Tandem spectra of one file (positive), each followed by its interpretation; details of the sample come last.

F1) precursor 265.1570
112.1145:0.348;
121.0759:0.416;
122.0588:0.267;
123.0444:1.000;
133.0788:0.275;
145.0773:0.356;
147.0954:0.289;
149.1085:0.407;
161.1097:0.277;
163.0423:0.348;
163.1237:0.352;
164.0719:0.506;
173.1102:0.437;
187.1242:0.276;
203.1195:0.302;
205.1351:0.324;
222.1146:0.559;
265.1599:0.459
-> Mass differences fit C2H4O2 to 205.1351. tR 4.1 min.

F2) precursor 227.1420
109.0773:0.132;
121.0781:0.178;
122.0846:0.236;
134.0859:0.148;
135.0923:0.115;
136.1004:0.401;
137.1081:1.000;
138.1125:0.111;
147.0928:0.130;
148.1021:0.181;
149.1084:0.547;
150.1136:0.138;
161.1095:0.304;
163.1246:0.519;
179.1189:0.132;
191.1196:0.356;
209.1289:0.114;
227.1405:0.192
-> No annotation. tR 4.1 min.

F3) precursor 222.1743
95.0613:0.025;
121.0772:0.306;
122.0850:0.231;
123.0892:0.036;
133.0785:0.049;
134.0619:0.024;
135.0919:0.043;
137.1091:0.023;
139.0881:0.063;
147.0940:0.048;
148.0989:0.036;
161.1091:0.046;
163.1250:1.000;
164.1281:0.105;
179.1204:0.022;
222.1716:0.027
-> Tentative formulas, best first: C10H25ClN3+ (56% of fragment height). tR 4.1 min.

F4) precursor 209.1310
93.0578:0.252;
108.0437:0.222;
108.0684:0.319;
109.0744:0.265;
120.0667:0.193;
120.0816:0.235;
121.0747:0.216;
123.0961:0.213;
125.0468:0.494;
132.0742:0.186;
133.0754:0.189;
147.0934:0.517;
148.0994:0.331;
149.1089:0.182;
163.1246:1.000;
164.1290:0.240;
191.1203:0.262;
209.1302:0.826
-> Mass differences fit H2O to 191.1203, CH2O2 to 163.1246, C2H4O2 to 149.1089. Low-mass fragments fit 120.0816 C8H10N+. Often a marker: 120.0816 (phenylalanine immonium); isomers are possible. tR 4.1 min.

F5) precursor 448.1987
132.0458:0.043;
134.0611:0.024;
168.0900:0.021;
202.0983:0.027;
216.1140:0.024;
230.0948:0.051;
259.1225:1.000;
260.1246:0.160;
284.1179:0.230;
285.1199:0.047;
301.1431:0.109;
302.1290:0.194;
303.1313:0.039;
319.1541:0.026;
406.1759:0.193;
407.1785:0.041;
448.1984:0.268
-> Unknown. tR 4.1 min.

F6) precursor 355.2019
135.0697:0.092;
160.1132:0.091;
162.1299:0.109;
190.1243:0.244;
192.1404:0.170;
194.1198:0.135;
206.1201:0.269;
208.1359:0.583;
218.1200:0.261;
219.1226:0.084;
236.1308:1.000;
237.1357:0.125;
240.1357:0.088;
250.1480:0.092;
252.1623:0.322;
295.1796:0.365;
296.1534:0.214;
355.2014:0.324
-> Best ion formula, uncertain: C21H27N2O3+. (p = 0.88). tR 4.2 min.
Peaks:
m/z 355.2014 precursor
m/z 296.1534 C18H20N2O2+•
m/z 295.1796 C19H23N2O+
m/z 252.1623 C17H20N2+•
m/z 236.1308 C16H16N2+•
m/z 160.1132 C11H14N+

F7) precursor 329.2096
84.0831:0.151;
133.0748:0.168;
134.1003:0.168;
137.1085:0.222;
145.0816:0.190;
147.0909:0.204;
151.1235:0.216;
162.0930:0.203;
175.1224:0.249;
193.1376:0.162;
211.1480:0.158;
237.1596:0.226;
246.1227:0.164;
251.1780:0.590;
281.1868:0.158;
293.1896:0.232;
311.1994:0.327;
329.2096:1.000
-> Mass differences fit H2O to 311.1994, 2 H2O to 293.1896. Low-mass fragments fit 151.1235 C9H15N2+. tR 4.2 min.

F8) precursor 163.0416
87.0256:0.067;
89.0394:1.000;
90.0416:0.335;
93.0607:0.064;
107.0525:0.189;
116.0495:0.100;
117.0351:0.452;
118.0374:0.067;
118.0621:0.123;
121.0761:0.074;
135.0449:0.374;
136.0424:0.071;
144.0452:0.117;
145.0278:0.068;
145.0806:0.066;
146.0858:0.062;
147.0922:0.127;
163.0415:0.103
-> Mass differences fit CH2O2 to 117.0351. Low-mass fragments fit 89.0394 C7H5+. tR 4.3 min.

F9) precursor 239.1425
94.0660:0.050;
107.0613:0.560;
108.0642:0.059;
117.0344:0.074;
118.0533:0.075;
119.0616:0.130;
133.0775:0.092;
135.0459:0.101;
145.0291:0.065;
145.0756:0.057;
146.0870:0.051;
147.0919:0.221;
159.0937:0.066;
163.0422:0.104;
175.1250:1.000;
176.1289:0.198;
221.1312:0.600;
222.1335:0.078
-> Tentative formulas, best first: C9H23N2O3S+ (56% of fragment height). If right, neutral C9H22N2O3S, [M+H]+. If C9H23N2O3S+: fragment formulas: 221.1312 C9H21N2O2S+, 175.1250 C8H19N2S+, 107.0613 C6H7N2+, 94.0660 C6H8N+. Mass differences fit H2O to 221.1312. tR 4.3 min.

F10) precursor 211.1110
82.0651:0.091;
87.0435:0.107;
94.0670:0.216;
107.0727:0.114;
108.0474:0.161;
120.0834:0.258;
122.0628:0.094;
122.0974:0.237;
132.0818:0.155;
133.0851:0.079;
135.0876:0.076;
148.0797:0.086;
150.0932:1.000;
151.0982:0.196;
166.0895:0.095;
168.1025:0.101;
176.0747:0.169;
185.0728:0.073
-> Mass differences fit H2O + NH3 to 176.0747. Low-mass fragments fit 132.0818 C9H10N+. tR 4.4 min.

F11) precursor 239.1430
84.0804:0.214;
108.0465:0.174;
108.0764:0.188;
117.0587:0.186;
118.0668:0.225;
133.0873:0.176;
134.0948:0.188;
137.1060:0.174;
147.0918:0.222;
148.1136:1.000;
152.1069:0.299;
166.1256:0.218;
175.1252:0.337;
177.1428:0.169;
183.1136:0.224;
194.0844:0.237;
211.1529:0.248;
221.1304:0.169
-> Mass differences fit C2H7N to 194.0844. tR 4.4 min.

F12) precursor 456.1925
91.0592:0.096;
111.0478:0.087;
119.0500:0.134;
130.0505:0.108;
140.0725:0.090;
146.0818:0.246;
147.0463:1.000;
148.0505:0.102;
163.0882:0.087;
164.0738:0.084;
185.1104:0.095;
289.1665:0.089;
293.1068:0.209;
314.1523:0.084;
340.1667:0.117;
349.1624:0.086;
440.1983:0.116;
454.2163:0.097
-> Low-mass fragments fit 146.0818 C6H12NO3+, 130.0505 C5H8NO3+. tR 4.5 min.

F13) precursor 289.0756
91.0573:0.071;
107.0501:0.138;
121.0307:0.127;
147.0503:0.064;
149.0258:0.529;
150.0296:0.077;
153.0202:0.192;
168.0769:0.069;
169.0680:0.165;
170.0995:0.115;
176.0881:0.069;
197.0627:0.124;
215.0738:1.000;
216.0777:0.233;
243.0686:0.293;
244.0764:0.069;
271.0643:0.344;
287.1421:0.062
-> Mass differences fit H2O to 271.0643, CH2O2 to 243.0686, C2H2O3 to 215.0738. Low-mass fragments fit 107.0501 C7H7O+. tR 4.6 min.

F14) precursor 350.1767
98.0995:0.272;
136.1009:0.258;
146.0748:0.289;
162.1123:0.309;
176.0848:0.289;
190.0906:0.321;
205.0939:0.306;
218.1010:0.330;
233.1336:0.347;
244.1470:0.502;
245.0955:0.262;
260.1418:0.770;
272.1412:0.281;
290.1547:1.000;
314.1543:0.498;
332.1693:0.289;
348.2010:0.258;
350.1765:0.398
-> Mass differences fit 2 H2O to 314.1543, C2H4O2 to 290.1547. tR 4.6 min.

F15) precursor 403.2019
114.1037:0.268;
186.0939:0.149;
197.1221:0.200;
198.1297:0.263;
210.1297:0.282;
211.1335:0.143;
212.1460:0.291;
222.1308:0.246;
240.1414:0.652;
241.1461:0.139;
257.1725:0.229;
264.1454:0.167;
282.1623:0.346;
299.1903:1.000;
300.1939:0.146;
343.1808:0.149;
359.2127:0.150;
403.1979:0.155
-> Mass differences fit CO2 to 359.2127, C2H4O2 to 343.1808. tR 4.6 min.

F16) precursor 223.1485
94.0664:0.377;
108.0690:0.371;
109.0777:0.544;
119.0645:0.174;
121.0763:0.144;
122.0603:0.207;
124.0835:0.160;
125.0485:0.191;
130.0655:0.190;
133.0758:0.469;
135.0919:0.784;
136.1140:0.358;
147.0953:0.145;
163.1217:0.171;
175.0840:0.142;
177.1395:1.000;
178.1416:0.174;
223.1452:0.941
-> Not annotated. tR 4.6 min.

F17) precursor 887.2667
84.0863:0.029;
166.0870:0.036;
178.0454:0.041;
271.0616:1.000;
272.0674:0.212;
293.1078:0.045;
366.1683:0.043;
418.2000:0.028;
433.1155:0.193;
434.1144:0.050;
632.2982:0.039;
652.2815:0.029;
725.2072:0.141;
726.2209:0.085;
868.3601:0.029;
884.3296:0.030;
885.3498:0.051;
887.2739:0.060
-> C42H47O21+; most likely C42H47O21 as [M]+. No structure assigned. (p = 0.87). tR 4.7 min.
Peaks:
m/z 725.2072 C36H37O16+
m/z 271.0616 C15H11O5+
Structure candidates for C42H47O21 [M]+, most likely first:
Pelargonidin 3-(4'''-p-coumarylrutinoside)-5-glucoside, CC1OC(OCC2OC(Oc3cc4c(OC5OC(CO)C(O)C(O)C5O)cc(O)cc4[o+]c3-c3ccc(O)cc3)C(O)C(O)C2O)C(O)C(O)C1OC(=O)C=Cc1ccc(O)cc1: 0.46
not listed: 0.54

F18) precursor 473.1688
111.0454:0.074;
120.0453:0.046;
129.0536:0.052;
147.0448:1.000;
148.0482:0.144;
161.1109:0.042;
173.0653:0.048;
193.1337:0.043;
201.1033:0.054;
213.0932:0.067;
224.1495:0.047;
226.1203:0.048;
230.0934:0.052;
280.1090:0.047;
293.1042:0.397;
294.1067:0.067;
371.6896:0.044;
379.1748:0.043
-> Best ion formula, uncertain: C21H29O12+. This scan alone may not settle the call. (p = 0.89). tR 4.7 min.
Peaks:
m/z 147.0448 C9H7O2+
m/z 129.0536 C6H9O3+
Structure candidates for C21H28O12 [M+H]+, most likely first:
CC1OC(O)C(OC2OC(CO)C(O)C(O)C2OC(=O)C=Cc2ccc(O)cc2)C(O)C1O: 0.12
CC1OC(OC2C(O)C(O)OC(COC(=O)C=Cc3ccc(O)cc3)C2O)C(O)C(O)C1O: 0.04
CC1OC(OCC2OC(OC(=O)C=Cc3ccc(O)cc3)C(O)C(O)C2O)C(O)C(O)C1O: 0.03
not listed: 0.81

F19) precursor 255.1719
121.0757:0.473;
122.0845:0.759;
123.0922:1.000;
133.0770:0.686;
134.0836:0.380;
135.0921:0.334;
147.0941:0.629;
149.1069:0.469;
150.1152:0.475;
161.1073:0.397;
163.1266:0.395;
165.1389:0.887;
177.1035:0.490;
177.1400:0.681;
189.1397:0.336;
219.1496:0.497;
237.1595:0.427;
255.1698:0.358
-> Best ion formula, uncertain: C13H23N2O3+. This scan alone may not settle the call. (p = 0.69). tR 4.8 min.
Peaks:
m/z 255.1698 precursor
m/z 237.1595 C13H21N2O2+
m/z 219.1496 C13H19N2O+
m/z 189.1397 C12H17N2+
m/z 165.1389 C10H17N2+
m/z 161.1073 C10H13N2+
m/z 150.1152 C9H14N2+•
m/z 149.1069 C9H13N2+
m/z 134.0836 C8H10N2+•
m/z 133.0770 C8H9N2+
m/z 123.0922 C7H11N2+
m/z 122.0845 C7H10N2+•
m/z 121.0757 C7H9N2+

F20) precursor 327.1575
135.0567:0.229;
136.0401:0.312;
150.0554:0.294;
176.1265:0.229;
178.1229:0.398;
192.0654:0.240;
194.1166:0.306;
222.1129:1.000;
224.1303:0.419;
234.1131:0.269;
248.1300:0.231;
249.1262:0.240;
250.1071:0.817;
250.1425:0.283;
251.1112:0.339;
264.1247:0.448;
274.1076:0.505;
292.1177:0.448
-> Best ion formula, uncertain: C15H23N2O6+. This scan alone may not settle the call. (p = 0.67). tR 4.8 min.
Peaks:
m/z 292.1177 C15H18NO5+
m/z 274.1076 C15H16NO4+
m/z 264.1247 C14H18NO4+
m/z 250.1425 C14H20NO3+
m/z 250.1071 C13H16NO4+
m/z 234.1131 C13H16NO3+
m/z 222.1129 C12H16NO3+
m/z 194.1166 C11H16NO2+
m/z 192.0654 C10H10NO3+
m/z 178.1229 C11H16NO+
m/z 150.0554 C8H8NO2+
m/z 136.0401 C7H6NO2+

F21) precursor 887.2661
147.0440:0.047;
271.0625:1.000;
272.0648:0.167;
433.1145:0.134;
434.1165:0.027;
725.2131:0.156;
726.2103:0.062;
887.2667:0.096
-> Best ion formula, uncertain: C42H47O21+. This scan alone may not settle the call. tR 4.8 min.

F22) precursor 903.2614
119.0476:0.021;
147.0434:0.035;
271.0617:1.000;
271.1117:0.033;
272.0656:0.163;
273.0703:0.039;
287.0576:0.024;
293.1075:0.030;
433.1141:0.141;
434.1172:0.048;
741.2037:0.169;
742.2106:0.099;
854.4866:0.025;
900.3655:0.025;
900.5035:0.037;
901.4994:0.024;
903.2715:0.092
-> C42H47O22+; most likely C42H47O22 as [M]+. No structure assigned. This scan alone may not settle the call. (p = 0.85). tR 4.8 min.
Peaks:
m/z 741.2037 C36H37O17+
m/z 433.1141 C21H21O10+
m/z 271.0617 C15H11O5+
Structure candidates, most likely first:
O=C(C=Cc1ccc(O)cc1)OCC1OC(Oc2cc3c(OC4OC(CO)C(O)C(O)C4O)cc(=O)cc-3oc2-c2ccc(O)cc2)C(OC2OC(CO)C(O)C(O)C2O)C(O)C1O as [M+H]+: 0.05
O=C(C=Cc1ccc(O)cc1)OCC1OC(OC2C(Oc3cc4c(OC5OC(CO)C(O)C(O)C5O)cc(O)cc4[o+]c3-c3ccc(O)cc3)OC(CO)C(O)C2O)C(O)C(O)C1O as [M]+: 0.05
not listed: 0.90

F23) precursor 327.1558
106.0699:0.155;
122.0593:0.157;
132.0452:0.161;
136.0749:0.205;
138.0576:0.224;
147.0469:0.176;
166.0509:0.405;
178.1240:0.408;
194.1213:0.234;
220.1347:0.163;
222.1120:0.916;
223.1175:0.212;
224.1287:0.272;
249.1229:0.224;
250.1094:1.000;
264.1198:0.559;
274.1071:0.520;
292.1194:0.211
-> C15H23N2O6+; most likely C15H22N2O6 as [M+H]+. No structure assigned. (p = 0.72). tR 4.9 min.
Peaks:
m/z 292.1194 C15H18NO5+
m/z 274.1071 C15H16NO4+
m/z 249.1229 C13H17N2O3+
m/z 224.1287 C12H18NO3+
m/z 222.1120 C12H16NO3+
m/z 220.1347 C13H18NO2+
m/z 166.0509 C8H8NO3+
m/z 136.0749 C8H10NO+
m/z 132.0452 C8H6NO+
m/z 122.0593 C7H8NO+

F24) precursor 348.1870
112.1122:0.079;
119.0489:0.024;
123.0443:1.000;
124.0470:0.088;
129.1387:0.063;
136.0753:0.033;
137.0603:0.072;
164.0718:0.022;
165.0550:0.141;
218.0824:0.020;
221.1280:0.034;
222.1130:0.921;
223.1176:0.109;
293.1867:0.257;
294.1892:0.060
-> Low-mass fragments fit 129.1387 C7H17N2+, 112.1122 C7H14N+. tR 4.9 min.

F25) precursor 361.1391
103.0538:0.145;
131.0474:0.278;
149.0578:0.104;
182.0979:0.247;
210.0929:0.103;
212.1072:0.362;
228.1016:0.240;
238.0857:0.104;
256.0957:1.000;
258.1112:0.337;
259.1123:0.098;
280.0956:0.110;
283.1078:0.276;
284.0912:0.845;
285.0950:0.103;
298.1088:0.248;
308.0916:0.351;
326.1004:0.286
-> C18H21N2O6+; most likely C18H20N2O6 as [M+H]+. No structure assigned. (p = 0.87). tR 5.0 min.
Peaks:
m/z 326.1004 C18H16NO5+
m/z 308.0916 C18H14NO4+
m/z 298.1088 C17H16NO4+
m/z 284.0912 C16H14NO4+
m/z 283.1078 C16H15N2O3+
m/z 280.0956 C17H14NO3+
m/z 258.1112 C15H16NO3+
m/z 256.0957 C15H14NO3+
m/z 238.0857 C15H12NO2+
m/z 228.1016 C14H14NO2+
m/z 212.1072 C14H14NO+
m/z 103.0538 C8H7+

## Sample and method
Species: Solanum tuberosum
Instrument: maXis Impact
Flesh color: Red
Strain: Mountain Rose
Treatment: Chips
Material: potato tuber
Method: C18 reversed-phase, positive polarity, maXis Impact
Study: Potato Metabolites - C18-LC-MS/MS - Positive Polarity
Keywords: Potato metabolites
Repository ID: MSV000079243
